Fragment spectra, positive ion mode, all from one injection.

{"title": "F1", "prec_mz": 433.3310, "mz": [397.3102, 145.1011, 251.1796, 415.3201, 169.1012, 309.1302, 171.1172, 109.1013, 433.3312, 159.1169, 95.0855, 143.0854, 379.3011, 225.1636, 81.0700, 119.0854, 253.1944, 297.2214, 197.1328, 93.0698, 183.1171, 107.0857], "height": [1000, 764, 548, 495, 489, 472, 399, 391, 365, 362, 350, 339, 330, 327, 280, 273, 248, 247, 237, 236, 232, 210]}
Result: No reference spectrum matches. No confident formula. Mass differences fit H2O to 415.3201, 2 H2O to 397.3102. Small ions: 171.1172 C13H15+, 169.1012 C13H13+, 159.1169 C12H15+, 145.1011 C11H13+, 143.0854 C11H11+, 119.0854 C9H11+, 109.1013 C8H13+, 107.0857 C8H11+, 95.0855 C7H11+, 93.0698 C7H9+, 81.0700 C6H9+. It comes off at 260 s.

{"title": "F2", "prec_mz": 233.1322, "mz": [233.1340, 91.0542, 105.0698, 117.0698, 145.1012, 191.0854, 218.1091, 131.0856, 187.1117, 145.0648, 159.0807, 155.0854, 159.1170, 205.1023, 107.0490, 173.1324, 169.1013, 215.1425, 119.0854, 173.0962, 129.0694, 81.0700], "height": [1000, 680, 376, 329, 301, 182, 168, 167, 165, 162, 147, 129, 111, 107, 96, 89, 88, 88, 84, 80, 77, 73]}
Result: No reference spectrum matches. Ranked ion formulas (unconfirmed): C18H17+ (score 0.80, explains 70%). Under C18H17+: assigned ions: 191.0854 C15H11+, 169.1013 C13H13+, 155.0854 C12H11+, 145.1012 C11H13+, 131.0856 C10H11+, 129.0694 C10H9+, 119.0854 C9H11+, 117.0698 C9H9+, 105.0698 C8H9+, 91.0542 C7H7+, 81.0700 C6H9+. Mass differences fit C3H6 to 191.0854, C6H6 to 155.0854. It comes off at 265 s.

{"title": "F3", "prec_mz": 250.1120, "mz": [182.0495, 250.1122, 69.0702, 194.0494, 134.0459, 232.1417, 176.1151, 214.1306, 165.0230, 186.1360, 204.1462], "height": [1000, 466, 144, 140, 47, 41, 39, 36, 28, 23, 22], "ion": ["C6H8N5S+", "C11H16N5S+ (precursor)", "C5H9+", "C7H8N5S+", "C5H4N5+", "", "", "", "", "", ""]}
Result: Tentatively N-(3-methylbut-2-enyl)-2-methylsulfanyl-7H-purin-6-amine, CSc1nc(NCC=C(C)C)c2[nH]cnc2n1 (C11H15N5S, [M+H]+). Estimated probability 0.60. It comes off at 253 s.
Ranked candidates for C11H15N5S [M+H]+: N-(3-methylbut-2-enyl)-2-methylsulfanyl-7H-purin-6-amine, CSc1nc(NCC=C(C)C)c2[nH]cnc2n1 (0.60) | not listed (0.40)

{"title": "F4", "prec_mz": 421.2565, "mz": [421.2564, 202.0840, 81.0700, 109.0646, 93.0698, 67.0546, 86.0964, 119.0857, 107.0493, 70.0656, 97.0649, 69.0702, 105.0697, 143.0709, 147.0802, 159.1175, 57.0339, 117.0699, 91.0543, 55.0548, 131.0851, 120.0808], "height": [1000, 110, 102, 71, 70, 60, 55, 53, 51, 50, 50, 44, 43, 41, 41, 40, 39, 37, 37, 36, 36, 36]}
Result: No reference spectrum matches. No confident formula. Small ions: 159.1175 C12H15+, 143.0709 C7H11O3+, 131.0851 C10H11+, 120.0808 C8H10N+, 119.0857 C9H11+, 117.0699 C9H9+, 109.0646 C7H9O+, 107.0493 C7H7O+, 105.0697 C8H9+, 97.0649 C6H9O+, 93.0698 C7H9+, 91.0543 C7H7+, 86.0964 C5H12N+, 81.0700 C6H9+, 70.0656 C4H8N+, 69.0702 C5H9+, 67.0546 C5H7+, 57.0339 C3H5O+, 55.0548 C4H7+. It comes off at 260 s.

{"title": "F5", "charge_state": "1+", "prec_mz": 611.3430, "mz": [168.1019, 293.1859, 150.0913, 275.1753, 108.0807, 126.0913, 233.1647], "height": [1000, 451, 380, 184, 155, 54, 32], "ion": ["C9H14NO2+", "C16H25N2O3+", "C9H12NO+", "C16H23N2O2+", "C7H10N+", "C7H12NO+", ""]}
Result: Ion formula probably C33H47N4O7+. This scan alone may not settle the call. Estimated probability 0.81. It comes off at 271 s.

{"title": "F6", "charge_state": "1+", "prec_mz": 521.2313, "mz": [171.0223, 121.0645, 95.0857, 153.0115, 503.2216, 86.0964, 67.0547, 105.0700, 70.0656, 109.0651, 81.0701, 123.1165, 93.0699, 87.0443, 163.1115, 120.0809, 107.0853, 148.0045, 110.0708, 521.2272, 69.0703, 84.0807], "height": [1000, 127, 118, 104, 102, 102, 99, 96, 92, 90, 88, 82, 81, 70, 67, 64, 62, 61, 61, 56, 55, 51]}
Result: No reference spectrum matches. Ranked ion formulas (unconfirmed): C26H37N2O7S+ (score 0.44, explains 92%). Mass differences fit H2O to 503.2216. Small ions: 163.1115 C11H15O+, 123.1165 C9H15+, 121.0645 C8H9O+, 120.0809 C8H10N+, 110.0708 C5H8N3+, 109.0651 C7H9O+, 107.0853 C8H11+, 105.0700 C8H9+, 95.0857 C7H11+, 93.0699 C7H9+, 87.0443 C4H7O2+, 86.0964 C5H12N+, 84.0807 C5H10N+, 81.0701 C6H9+, 70.0656 C4H8N+, 69.0703 C5H9+, 67.0547 C5H7+. It comes off at 257 s.

{"title": "F7", "charge_state": "1+", "prec_mz": 397.3099, "mz": [272.1280, 397.3102, 379.2999, 251.1796, 169.1010, 145.1012, 171.1166, 109.1012, 95.0855, 361.2894, 143.0855, 81.0700, 253.1946, 279.2108, 225.1632, 197.1325, 297.2216, 183.1163, 166.0858, 93.0699, 83.0856, 121.1010], "height": [1000, 854, 472, 454, 407, 383, 316, 305, 260, 259, 255, 245, 215, 208, 203, 193, 186, 182, 175, 154, 144, 140], "ion": ["", "C27H41O2+ (precursor)", "C27H39O+", "C19H23+", "C13H13+", "C11H13+", "C13H15+", "C8H13+", "C7H11+", "C27H37+", "C11H11+", "C6H9+", "C19H25+", "C21H27+", "C17H21+", "C15H17+", "C21H29O+", "C14H15+", "", "C7H9+", "C6H11+", ""]}
Result: Composition C27H41O2+; not identified further. Estimated probability 0.94. It comes off at 261 s.

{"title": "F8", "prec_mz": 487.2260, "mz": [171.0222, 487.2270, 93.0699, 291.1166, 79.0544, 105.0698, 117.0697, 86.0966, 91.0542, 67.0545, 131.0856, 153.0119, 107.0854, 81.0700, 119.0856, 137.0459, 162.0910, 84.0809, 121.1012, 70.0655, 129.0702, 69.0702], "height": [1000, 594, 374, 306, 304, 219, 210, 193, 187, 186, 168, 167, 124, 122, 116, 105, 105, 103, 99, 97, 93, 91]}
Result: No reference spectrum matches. Ranked ion formulas (unconfirmed): C26H35N2O5S+ (score 0.60, explains 96%); C20H36N2NaO10+ (score 0.23, explains 92%). Under C26H35N2O5S+: main product ions: 162.0910 C10H12NO+, 153.0119 C6H5N2OS+, 131.0856 C10H11+, 129.0702 C10H9+, 119.0856 C9H11+, 117.0697 C9H9+, 107.0854 C8H11+, 105.0698 C8H9+, 93.0699 C7H9+, 91.0542 C7H7+, 86.0966 C5H12N+, 84.0809 C5H10N+, 81.0700 C6H9+, 79.0544 C6H7+, 70.0655 C4H8N+, 69.0702 C5H9+, 67.0545 C5H7+. It comes off at 257 s.

{"title": "F9", "charge_state": "1+", "prec_mz": 382.1540, "mz": [250.1121, 182.0495, 382.1541, 194.0495, 69.0704], "height": [1000, 641, 428, 310, 25], "ion": ["C11H16N5S+ (piece *n1cnc2c(NCC=C(C)C)nc(SC)nc21)", "C6H8N5S+", "C16H24N5O4S+ (precursor)", "C7H8N5S+", ""]}
Result: Likely CSc1nc(NCC=C(C)C)c2ncn(C3OC(CO)C(O)C3O)c2n1 (C16H23N5O4S, [M+H]+). Estimated probability 0.77. It comes off at 259 s.
Ranked candidates for C16H23N5O4S [M+H]+: CSc1nc(NCC=C(C)C)c2ncn(C3OC(CO)C(O)C3O)c2n1 (0.77) | not listed (0.23)

{"title": "F10", "prec_mz": 433.2194, "mz": [433.2193, 397.3097, 145.1011, 309.1304, 251.1794, 415.3185, 95.0854, 169.1010, 109.1010, 159.1170, 81.0701, 171.1170, 225.1642, 379.2989, 183.1171, 253.1951, 119.0854, 143.0851, 297.2200, 415.2098, 93.0698, 197.1326], "height": [1000, 198, 155, 121, 113, 92, 92, 87, 72, 72, 69, 68, 65, 58, 54, 53, 51, 49, 49, 47, 46, 46], "ion": ["C22H34NaO7+ (precursor)", "", "C11H13+", "C14H22NaO6+", "C19H23+", "", "C7H11+", "C13H13+", "C8H13+", "C12H15+", "C6H9+", "C13H15+", "C17H21+", "", "C14H15+", "C19H25+", "C9H11+", "C11H11+", "C19H30NaO+", "C22H32NaO6+", "C7H9+", "C15H17+"]}
Result: Likely formula C22H34O7 ([M+Na]+, ion C22H34NaO7+). Estimated probability 0.90. It comes off at 261 s.

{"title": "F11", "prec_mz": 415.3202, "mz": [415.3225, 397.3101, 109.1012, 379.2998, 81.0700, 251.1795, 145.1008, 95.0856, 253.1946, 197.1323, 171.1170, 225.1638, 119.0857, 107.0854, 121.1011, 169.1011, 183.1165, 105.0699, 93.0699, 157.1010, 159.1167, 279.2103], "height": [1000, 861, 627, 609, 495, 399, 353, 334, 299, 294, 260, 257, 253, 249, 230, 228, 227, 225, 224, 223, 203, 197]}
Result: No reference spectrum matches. No confident formula. Mass differences fit H2O to 397.3101, 2 H2O to 379.2998. Small ions: 171.1170 C13H15+, 169.1011 C13H13+, 159.1167 C12H15+, 157.1010 C12H13+, 145.1008 C11H13+, 119.0857 C9H11+, 109.1012 C8H13+, 107.0854 C8H11+, 105.0699 C8H9+, 95.0856 C7H11+, 93.0699 C7H9+, 81.0700 C6H9+. It comes off at 261 s.

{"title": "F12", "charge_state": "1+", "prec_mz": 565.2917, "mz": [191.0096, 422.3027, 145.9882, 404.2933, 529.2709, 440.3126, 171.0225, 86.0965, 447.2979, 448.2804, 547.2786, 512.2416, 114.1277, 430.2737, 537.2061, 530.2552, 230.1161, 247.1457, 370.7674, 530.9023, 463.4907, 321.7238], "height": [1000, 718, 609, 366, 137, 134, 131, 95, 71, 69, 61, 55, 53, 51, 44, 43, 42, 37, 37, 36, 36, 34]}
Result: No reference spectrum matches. No confident formula. Mass differences fit 2 H2O to 529.2709. Small ions: 114.1277 C7H16N+, 86.0965 C5H12N+. It comes off at 264 s.

{"title": "F13", "prec_mz": 389.2682, "mz": [353.2474, 371.2575, 389.2699, 255.2106, 169.0862, 253.1950, 335.2373, 159.1170, 95.0853, 145.1010, 107.0855, 81.0700, 147.1171, 173.1325, 213.1635, 121.1012, 293.2262, 199.1478, 93.0699, 157.1012, 307.2421, 109.1010], "height": [1000, 786, 604, 531, 466, 368, 362, 326, 281, 272, 257, 255, 249, 233, 231, 216, 214, 207, 206, 205, 204, 203], "ion": ["C24H33O2+", "C24H35O3+", "C24H37O4+ (precursor)", "C19H27+", "C9H13O3+", "C19H25+", "C24H31O+", "C12H15+", "C7H11+", "C11H13+", "C8H11+", "C6H9+", "C11H15+", "C13H17+", "C16H21+", "", "C22H29+", "C15H19+", "C7H9+", "C12H13+", "C23H31+", "C8H13+"]}
Result: [M+H-2H2O]+ of C24H40O6; probably CC(CCC(=O)O)C1CCC2C3C(O)C(O)C4CC(O)CCC4(C)C3CC(O)C12C or a near isomer. Estimated probability 0.78. It comes off at 259 s.
Ranked candidates: 3beta,7alpha,12alpha-Trihydroxychol-5-en-24-oic Acid, CC(CCC(=O)O)C1CCC2C3C(O)C=C4CC(O)CCC4(C)C3CC(O)C12C as [M+H-H2O]+ (0.11) | CC(CCC(=O)O)C1CCC2C3C(O)C(O)C4CC(O)CCC4(C)C3CC(O)C12C as [M+H-2H2O]+ (0.05) | CC(CCC(=O)O)C1CCC2C3C(=O)C(O)C4CC(O)CCC4(C)C3CCC12C as [M+H-H2O]+ (0.04) | not listed (0.80)

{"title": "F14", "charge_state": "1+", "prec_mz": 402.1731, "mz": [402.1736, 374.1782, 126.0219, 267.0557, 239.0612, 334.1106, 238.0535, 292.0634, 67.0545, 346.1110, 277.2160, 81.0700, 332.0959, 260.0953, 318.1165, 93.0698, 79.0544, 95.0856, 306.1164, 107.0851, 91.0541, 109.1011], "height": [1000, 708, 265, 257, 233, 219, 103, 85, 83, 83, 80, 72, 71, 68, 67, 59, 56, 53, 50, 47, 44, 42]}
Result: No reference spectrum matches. Ranked ion formulas (unconfirmed): C22H28NO4S+ (score 0.84, explains 96%). If right, neutral C22H27NO4S, [M+H]+. Under C22H28NO4S+: fragment formulas: 374.1782 C21H28NO3S+, 346.1110 C18H20NO4S+, 334.1106 C17H20NO4S+, 332.0959 C17H18NO4S+, 318.1165 C17H20NO3S+, 306.1164 C16H20NO3S+, 292.0634 C14H14NO4S+, 260.0953 C11H18NO4S+, 238.0535 C11H12NO3S+, 126.0219 C2H8NO3S+, 109.1011 C8H13+, 107.0851 C8H11+, 95.0856 C7H11+, 93.0698 C7H9+, 91.0541 C7H7+, 81.0700 C6H9+, 79.0544 C6H7+, 67.0545 C5H7+. Mass differences fit CO to 374.1782, C4H8 to 346.1110, C5H8 to 334.1106. It comes off at 267 s.

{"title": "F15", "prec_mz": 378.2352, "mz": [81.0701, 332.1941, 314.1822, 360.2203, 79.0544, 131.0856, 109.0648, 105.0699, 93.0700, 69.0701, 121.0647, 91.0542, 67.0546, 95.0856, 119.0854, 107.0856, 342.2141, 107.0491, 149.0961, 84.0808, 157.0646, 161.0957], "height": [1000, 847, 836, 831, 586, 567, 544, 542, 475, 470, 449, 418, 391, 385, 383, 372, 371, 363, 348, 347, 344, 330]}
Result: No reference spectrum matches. No confident formula. Mass differences fit 2 H2O to 342.2141, C2H6O to 332.1941. Small ions: 149.0961 C10H13O+, 131.0856 C10H11+, 121.0647 C8H9O+, 119.0854 C9H11+, 109.0648 C7H9O+, 107.0856 C8H11+, 107.0491 C7H7O+, 105.0699 C8H9+, 95.0856 C7H11+, 93.0700 C7H9+, 91.0542 C7H7+, 84.0808 C5H10N+, 81.0701 C6H9+, 79.0544 C6H7+, 69.0701 C5H9+, 67.0546 C5H7+. It comes off at 267 s.

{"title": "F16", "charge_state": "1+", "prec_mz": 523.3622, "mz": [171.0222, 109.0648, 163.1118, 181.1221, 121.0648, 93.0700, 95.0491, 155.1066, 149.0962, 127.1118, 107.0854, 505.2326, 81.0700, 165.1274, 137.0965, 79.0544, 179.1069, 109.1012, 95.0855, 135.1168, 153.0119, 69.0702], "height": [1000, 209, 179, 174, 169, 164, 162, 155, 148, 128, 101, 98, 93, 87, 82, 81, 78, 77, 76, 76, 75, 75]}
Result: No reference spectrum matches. No confident formula. Small ions: 165.1274 C11H17O+, 163.1118 C11H15O+, 155.1066 C9H15O2+, 149.0962 C10H13O+, 137.0965 C9H13O+, 135.1168 C10H15+, 127.1118 C8H15O+, 121.0648 C8H9O+, 109.1012 C8H13+, 109.0648 C7H9O+, 107.0854 C8H11+, 95.0855 C7H11+, 95.0491 C6H7O+, 93.0700 C7H9+, 81.0700 C6H9+, 79.0544 C6H7+, 69.0702 C5H9+. It comes off at 269 s.

{"title": "F17", "charge_state": "1+", "prec_mz": 363.1783, "mz": [363.1772, 81.0700, 93.0699, 107.0491, 119.0856, 67.0546, 95.0854, 79.0544, 69.0703, 287.1388, 107.0851, 345.2409, 131.0856, 227.1174, 345.1678, 121.1009, 133.1010, 121.0646, 91.0542, 272.1146, 105.0698, 261.1461], "height": [1000, 132, 108, 90, 86, 81, 80, 76, 70, 67, 67, 66, 64, 63, 61, 61, 57, 56, 54, 53, 51, 51], "ion": ["C18H28NaO6+ (precursor)", "C6H9+", "C7H9+", "C7H7O+", "C9H11+", "C5H7+", "C7H11+", "C6H7+", "C5H9+", "", "C8H11+", "", "C10H11+", "", "C18H26NaO5+", "", "", "C8H9O+", "C7H7+", "", "C8H9+", "C14H22NaO3+"]}
Result: Ion formula probably C18H28NaO6+. Estimated probability 0.53. It comes off at 268 s.

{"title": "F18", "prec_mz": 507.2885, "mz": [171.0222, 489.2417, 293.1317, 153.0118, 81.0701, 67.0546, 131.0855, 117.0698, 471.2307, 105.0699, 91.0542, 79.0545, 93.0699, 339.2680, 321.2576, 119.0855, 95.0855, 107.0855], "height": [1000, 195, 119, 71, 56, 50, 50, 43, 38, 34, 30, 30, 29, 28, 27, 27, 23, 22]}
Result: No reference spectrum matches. Ranked ion formulas (unconfirmed): C27H43N2O5S+ (score 0.47, explains 87%); C35H39O3+ (score 0.21, explains 82%). Small ions: 81.0701 C6H9+, 67.0546 C5H7+. It comes off at 267 s.

{"title": "F19", "charge_state": "1+", "prec_mz": 337.2364, "mz": [319.2428, 209.1324, 227.1434, 81.0700, 95.0854, 93.0699, 211.1481, 159.1168, 105.0698, 223.1483, 145.1010, 309.2571, 67.0546, 157.1012, 121.1012, 107.0855, 171.1168, 119.0855, 255.1741, 133.1012, 95.0491, 237.1637], "height": [1000, 940, 442, 359, 249, 226, 221, 215, 213, 208, 203, 188, 186, 182, 181, 179, 175, 163, 159, 153, 145, 144], "ion": ["", "", "", "C6H9+", "C7H11+", "C7H9+", "", "C12H15+", "C8H9+", "C17H19+", "C11H13+", "", "C5H7+", "C12H13+", "", "C8H11+", "C13H15+", "C9H11+", "C18H23O+", "", "C6H7O+", "C18H21+"]}
Result: Likely formula C20H32O4 ([M+H]+, ion C20H33O4+). Estimated probability 0.73. It comes off at 263 s.

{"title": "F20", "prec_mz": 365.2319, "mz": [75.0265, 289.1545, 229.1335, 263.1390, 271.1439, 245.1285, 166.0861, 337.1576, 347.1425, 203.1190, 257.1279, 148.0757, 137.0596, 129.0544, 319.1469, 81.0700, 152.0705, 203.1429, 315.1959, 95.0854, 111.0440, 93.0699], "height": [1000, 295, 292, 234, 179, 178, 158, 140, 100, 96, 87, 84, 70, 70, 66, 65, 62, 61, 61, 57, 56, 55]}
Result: Ion formula probably C21H33O5+. This scan alone may not settle the call. Some main peaks are unassigned, so the spectrum may be mixed. It comes off at 256 s.

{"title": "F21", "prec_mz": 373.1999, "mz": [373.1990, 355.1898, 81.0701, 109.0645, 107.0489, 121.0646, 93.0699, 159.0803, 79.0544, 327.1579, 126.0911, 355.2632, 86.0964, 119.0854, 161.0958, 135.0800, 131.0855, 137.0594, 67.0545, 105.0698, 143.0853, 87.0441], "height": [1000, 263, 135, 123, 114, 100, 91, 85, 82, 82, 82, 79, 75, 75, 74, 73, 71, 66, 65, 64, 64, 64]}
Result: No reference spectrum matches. No confident formula. Mass differences fit H2O to 355.1898, C2H6O to 327.1579. Small ions: 143.0853 C11H11+, 131.0855 C10H11+, 126.0911 C7H12NO+, 121.0646 C8H9O+, 119.0854 C9H11+, 109.0645 C7H9O+, 107.0489 C7H7O+, 105.0698 C8H9+, 93.0699 C7H9+, 87.0441 C4H7O2+, 86.0964 C5H12N+, 81.0701 C6H9+, 79.0544 C6H7+, 67.0545 C5H7+. It comes off at 255 s.

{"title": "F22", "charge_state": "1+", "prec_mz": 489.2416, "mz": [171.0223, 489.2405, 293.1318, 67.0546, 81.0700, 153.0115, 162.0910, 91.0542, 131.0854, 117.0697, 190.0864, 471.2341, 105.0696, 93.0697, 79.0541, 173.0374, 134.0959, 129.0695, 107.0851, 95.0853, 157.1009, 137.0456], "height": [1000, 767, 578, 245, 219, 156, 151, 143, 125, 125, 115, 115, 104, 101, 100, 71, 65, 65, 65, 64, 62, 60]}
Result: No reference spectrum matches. Ranked ion formulas (unconfirmed): C26H37N2O5S+ (score 0.84, explains 96%). If right, neutral C26H36N2O5S, [M+H]+. Under C26H37N2O5S+: peaks explained: 190.0864 C11H12NO2+, 173.0374 C6H9N2O2S+, 162.0910 C10H12NO+, 157.1009 C12H13+, 153.0115 C6H5N2OS+, 134.0959 C9H12N+, 131.0854 C10H11+, 129.0695 C10H9+, 117.0697 C9H9+, 107.0851 C8H11+, 105.0696 C8H9+, 95.0853 C7H11+, 93.0697 C7H9+, 91.0542 C7H7+, 81.0700 C6H9+, 79.0541 C6H7+, 67.0546 C5H7+. It comes off at 270 s.

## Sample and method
Source given for the study: environmental samples
MS platform: Q Exactive
Run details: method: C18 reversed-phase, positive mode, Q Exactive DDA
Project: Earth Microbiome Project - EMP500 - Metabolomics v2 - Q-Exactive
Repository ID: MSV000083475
